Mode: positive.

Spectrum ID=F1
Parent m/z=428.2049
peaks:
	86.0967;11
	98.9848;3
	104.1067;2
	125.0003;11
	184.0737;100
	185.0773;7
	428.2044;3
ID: A weak lead: LPC 9:1;O2, C17H34NO9P, [M+H]+. RT 7.9 min.
Peak formulas, by exact mass: m/z 86.0967 C5H12N+; m/z 125.0003 C2H6O4P+; m/z 184.0737 C5H15NO4P+; m/z 428.2044 C17H35NO9P+ precursor

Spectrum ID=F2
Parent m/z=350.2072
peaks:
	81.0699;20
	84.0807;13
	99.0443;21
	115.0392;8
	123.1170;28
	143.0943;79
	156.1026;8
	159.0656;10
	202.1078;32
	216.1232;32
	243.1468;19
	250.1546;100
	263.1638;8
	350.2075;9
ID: Formula candidates: C18H28N3O4+ 0.64. Top candidate: [M+H]+ of C18H27N3O4. Under C18H28N3O4+: main product ions: 263.1638 C16H23O3+, 250.1546 C13H20N3O2+, 216.1232 C10H18NO4+, 202.1078 C9H16NO4+, 159.0656 C7H11O4+, 156.1026 C8H14NO2+, 123.1170 C9H15+, 115.0392 C5H7O3+, 99.0443 C5H7O2+, 84.0807 C5H10N+, 81.0699 C6H9+. RT 8.1 min.

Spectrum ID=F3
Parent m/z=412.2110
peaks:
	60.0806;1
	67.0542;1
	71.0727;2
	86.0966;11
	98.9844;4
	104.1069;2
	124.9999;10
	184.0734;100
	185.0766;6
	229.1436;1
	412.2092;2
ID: A weak lead: LPC 9:1;O, C17H34NO8P, [M+H]+. RT 8.1 min.
Peak formulas, by exact mass: m/z 86.0966 C5H12N+; m/z 98.9844 H4O4P+; m/z 124.9999 C2H6O4P+; m/z 184.0734 C5H15NO4P+; m/z 412.2092 C17H35NO8P+ precursor

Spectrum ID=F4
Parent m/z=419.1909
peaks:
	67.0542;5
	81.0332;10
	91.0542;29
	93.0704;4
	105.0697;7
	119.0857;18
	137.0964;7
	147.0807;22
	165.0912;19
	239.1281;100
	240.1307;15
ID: Likely formula C19H30O10 ([M+H]+, ion C19H31O10+). RT 8.4 min.
Peak formulas, by exact mass: m/z 67.0542 C5H7+; m/z 81.0332 C5H5O+; m/z 91.0542 C7H7+; m/z 93.0704 C7H9+; m/z 105.0697 C8H9+; m/z 119.0857 C9H11+; m/z 137.0964 C9H13O+; m/z 147.0807 C10H11O+; m/z 165.0912 C10H13O2+; m/z 239.1281 C13H19O4+

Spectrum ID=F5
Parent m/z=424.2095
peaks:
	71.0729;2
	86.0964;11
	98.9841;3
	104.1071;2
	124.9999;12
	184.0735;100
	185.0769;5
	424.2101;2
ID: A weak lead: PC 10:1, C18H34NO8P, [M+H]+. RT 8.6 min.
Peak formulas, by exact mass: m/z 86.0964 C5H12N+; m/z 124.9999 C2H6O4P+; m/z 184.0735 C5H15NO4P+; m/z 424.2101 C18H35NO8P+ precursor

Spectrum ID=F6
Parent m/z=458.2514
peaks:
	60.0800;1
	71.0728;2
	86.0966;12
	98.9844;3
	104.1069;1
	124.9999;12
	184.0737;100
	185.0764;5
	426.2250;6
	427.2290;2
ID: Tentative composition C19H41NO9P+. RT 9.4 min.
Peak formulas, by exact mass: m/z 86.0966 C5H12N+; m/z 124.9999 C2H6O4P+; m/z 184.0737 C5H15NO4P+; m/z 426.2250 C18H37NO8P+ (CH4O lost)

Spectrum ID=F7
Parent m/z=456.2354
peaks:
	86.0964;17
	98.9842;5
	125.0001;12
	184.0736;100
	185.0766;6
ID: Tentative composition C19H39NO9P+. Likely class: Glycerophospholipids. RT 9.5 min.
Peak formulas, by exact mass: m/z 86.0964 C5H12N+; m/z 98.9842 H4O4P+; m/z 125.0001 C2H6O4P+; m/z 184.0736 C5H15NO4P+

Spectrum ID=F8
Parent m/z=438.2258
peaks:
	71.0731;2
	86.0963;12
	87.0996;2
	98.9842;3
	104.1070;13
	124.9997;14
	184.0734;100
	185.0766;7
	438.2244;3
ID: Likely formula C19H36NO8P ([M+H]+, ion C19H37NO8P+). Likely class: Glycerophospholipids. RT 9.5 min.
Peak formulas, by exact mass: m/z 86.0963 C5H12N+; m/z 104.1070 C5H14NO+; m/z 124.9997 C2H6O4P+; m/z 184.0734 C5H15NO4P+; m/z 438.2244 C19H37NO8P+ precursor

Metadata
Species: Pseudo-nitzschia multistriata
Instrument: Bruker Daltonics maXis series
Preparation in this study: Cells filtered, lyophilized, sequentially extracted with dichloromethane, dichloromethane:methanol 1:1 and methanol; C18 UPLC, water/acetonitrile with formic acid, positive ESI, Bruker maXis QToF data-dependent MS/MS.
Material: cell pellet endo-metabolites
Medium: artificial sea water
Title: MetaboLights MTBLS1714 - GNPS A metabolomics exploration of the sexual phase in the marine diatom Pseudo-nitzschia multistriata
